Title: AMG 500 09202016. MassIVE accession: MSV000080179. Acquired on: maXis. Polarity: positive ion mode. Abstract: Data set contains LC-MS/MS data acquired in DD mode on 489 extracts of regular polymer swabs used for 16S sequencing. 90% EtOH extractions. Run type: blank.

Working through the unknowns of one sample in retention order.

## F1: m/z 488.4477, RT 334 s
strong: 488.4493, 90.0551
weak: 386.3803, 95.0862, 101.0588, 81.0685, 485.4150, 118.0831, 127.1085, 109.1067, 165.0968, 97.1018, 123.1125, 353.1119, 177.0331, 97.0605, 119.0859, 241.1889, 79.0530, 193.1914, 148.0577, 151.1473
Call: Formula: undetermined. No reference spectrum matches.

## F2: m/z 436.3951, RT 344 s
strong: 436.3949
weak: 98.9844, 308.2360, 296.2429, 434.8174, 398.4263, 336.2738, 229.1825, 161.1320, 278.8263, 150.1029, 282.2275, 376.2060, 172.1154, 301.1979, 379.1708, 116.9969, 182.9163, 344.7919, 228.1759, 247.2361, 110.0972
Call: Formula: undetermined. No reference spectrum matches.

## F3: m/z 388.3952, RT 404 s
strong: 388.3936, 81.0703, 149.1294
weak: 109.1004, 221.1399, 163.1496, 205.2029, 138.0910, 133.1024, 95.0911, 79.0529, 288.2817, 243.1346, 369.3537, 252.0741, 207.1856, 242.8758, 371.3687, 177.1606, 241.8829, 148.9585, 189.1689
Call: Neutral losses: NH3 to 371.3687. Formula: undetermined. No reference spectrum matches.

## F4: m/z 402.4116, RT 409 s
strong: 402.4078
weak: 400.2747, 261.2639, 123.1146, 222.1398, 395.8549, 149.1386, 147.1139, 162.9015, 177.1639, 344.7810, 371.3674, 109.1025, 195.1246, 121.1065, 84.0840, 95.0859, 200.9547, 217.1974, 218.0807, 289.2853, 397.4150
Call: Neutral losses: CH5N to 371.3674. Formula: undetermined. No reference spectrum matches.

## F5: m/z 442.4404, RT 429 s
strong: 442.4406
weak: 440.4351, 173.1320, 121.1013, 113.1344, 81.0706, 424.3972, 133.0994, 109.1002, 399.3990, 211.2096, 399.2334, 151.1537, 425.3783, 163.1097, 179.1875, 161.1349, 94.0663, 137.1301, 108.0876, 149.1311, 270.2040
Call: Formula: undetermined. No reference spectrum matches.

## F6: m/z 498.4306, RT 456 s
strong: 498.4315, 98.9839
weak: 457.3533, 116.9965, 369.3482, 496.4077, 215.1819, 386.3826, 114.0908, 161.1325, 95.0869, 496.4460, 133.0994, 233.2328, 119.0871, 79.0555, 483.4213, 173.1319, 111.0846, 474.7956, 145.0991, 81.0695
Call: Formula: undetermined. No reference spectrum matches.

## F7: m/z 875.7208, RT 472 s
strong: 311.2954 [C20H39O2+], 283.2640 [C18H35O2+]
weak: 312.2989, 284.2661, 442.4413, 313.3032, 443.4424, 285.2732
Call: [M+H]+ of C50H98O11; a weak lead is CCCCCCCCCCCCCCCCCC(=O)OCCOCCOCCOCCOCCOCCOCCOCCOC(=O)CCCCCCCCCCCCCCC or something close to it.
Candidates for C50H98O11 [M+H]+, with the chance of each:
- CCCCCCCCCCCCCCCCCC(=O)OCCOCCOCCOCCOCCOCCOCCOCCOC(=O)CCCCCCCCCCCCCCC, p=40%
- not listed, p=60%

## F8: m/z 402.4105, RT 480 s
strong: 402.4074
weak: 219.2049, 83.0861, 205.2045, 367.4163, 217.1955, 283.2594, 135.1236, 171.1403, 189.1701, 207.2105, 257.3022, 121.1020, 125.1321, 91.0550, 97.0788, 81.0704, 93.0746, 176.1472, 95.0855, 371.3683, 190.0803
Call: Best ion formula, uncertain: C28H52N+. A better scan would help confirm this.

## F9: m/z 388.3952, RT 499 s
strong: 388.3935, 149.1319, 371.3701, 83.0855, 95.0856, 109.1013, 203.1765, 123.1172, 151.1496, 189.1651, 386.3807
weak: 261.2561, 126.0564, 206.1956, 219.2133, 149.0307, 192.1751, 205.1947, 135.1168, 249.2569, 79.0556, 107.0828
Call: Composition C27H50N+; not identified further.

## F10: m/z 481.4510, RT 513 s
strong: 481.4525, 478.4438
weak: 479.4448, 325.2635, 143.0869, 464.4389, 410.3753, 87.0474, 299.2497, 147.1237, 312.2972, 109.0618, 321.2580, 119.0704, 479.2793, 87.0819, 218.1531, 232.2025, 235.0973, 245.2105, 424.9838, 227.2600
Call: Formula: undetermined. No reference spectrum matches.

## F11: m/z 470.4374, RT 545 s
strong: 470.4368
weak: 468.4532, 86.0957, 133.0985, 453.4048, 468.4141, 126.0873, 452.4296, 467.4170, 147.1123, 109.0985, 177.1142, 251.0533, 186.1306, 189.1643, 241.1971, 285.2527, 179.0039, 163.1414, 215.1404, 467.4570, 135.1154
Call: Formula: undetermined. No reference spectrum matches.

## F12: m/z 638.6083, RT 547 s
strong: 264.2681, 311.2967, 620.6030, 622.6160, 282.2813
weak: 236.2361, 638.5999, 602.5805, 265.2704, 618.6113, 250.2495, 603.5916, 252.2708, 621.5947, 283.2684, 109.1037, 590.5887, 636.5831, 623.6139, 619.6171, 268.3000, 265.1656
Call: C40H80NO4+; most likely C40H79NO4 as [M+H]+. No structure assigned.
